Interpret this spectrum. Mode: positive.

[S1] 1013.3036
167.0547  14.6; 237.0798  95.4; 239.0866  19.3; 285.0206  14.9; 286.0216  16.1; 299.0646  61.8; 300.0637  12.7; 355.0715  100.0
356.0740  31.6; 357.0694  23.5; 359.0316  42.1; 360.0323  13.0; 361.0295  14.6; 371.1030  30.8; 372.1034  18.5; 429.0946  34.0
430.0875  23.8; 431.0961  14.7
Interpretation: Reads as siloxane background ion. Estimated probability 0.95. tR 10.9 min.

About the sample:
Species: Atta texana
Instrument: maXis
Sample: setting: fungus garden layer D; material: fungus garden; extract: dichloromethane-methanol (2:1); method: C18 reversed phase LC, maXis Q-TOF, ESI positive
Dataset: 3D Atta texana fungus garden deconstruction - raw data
Tags: Atta texana, Fungus-growing Atta texana
Accession: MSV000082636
